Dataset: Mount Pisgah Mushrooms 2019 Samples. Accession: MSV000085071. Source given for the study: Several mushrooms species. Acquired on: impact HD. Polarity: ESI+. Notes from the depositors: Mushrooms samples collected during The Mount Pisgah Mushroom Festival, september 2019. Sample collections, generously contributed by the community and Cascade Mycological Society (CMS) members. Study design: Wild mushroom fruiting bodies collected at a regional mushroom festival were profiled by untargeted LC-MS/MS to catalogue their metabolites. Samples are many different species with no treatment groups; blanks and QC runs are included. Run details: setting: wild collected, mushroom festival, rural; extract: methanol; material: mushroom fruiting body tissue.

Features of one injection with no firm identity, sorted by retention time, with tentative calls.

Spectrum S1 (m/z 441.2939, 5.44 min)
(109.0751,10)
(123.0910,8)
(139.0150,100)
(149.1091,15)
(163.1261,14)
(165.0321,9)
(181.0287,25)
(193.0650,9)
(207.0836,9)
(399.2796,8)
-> Small ions: 123.0910 C7H11N2+, 109.0751 C6H9N2+. No formula scored well. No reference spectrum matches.

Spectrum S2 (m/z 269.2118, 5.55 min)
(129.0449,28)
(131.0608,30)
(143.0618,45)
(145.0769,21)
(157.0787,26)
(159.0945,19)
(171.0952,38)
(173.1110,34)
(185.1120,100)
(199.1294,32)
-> No formula scored well. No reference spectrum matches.

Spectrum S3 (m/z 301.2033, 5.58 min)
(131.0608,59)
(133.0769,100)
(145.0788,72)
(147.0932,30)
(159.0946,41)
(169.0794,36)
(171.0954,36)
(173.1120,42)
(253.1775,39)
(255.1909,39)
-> Small ions: 131.0608 C8H7N2+. No formula scored well. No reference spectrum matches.

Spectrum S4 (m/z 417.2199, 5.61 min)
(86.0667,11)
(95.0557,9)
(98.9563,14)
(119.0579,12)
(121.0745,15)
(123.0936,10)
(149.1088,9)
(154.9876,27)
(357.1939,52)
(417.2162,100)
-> No formula scored well. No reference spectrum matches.

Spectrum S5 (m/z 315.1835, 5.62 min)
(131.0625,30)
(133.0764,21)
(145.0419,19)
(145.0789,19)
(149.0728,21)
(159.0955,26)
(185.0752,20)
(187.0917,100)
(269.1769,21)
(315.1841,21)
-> Precursor loses CH2O2 to 269.1769. Small ions: 133.0764 C8H9N2+. No formula scored well. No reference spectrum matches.

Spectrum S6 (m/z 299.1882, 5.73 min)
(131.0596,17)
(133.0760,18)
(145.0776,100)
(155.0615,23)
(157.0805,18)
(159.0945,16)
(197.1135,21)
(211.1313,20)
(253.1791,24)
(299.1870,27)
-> Small ions: 133.0760 C8H9N2+. No formula scored well. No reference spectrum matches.

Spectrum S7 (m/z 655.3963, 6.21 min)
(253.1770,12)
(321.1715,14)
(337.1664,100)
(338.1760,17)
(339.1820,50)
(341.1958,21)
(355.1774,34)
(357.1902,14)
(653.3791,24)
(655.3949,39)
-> Ion C40H56NaO6+, likely [M+Na]+ of C40H56O6; structure open. This scan alone may not settle the call. Estimated probability 0.78.
Fragment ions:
- m/z 655.3949 C40H56NaO6+ precursor
- m/z 341.1958 C18H29O6+
- m/z 339.1820 C18H27O6+
- m/z 337.1664 C18H25O6+
- m/z 253.1770 C13H26NaO3+

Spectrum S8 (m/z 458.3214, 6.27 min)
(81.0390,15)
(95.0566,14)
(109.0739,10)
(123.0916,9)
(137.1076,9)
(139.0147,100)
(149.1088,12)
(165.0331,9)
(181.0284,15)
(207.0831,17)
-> Small ions: 137.1076 C8H13N2+, 123.0916 C7H11N2+. No formula scored well. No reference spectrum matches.

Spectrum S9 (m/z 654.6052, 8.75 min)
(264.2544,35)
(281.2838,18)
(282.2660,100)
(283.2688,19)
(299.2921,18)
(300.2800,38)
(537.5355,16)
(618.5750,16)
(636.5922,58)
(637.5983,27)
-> Best ion formula, uncertain: C40H80NO5+.

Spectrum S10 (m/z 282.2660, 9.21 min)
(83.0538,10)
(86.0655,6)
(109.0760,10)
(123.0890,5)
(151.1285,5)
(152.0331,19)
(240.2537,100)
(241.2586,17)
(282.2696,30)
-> Precursor loses C2H2O to 240.2537. Small ions: 109.0760 C6H9N2+. No formula scored well. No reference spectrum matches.

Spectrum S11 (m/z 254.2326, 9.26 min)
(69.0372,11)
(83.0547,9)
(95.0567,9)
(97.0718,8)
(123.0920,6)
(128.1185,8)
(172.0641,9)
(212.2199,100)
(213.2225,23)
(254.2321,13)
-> Small ions: 123.0920 C7H11N2+. No formula scored well. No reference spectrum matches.

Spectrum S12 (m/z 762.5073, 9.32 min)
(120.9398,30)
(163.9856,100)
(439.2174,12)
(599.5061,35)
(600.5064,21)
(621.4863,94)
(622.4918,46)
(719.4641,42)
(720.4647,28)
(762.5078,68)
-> The ion is C41H74NNaO8P+. Class: Glycerophospholipids. This ion alone may not settle the call. Estimated probability 0.97.
Fragment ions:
- m/z 762.5078 C41H74NNaO8P+ precursor
- m/z 719.4641 C39H69NaO8P+ (C2H5N lost)
- m/z 599.5061 C39H67O4+
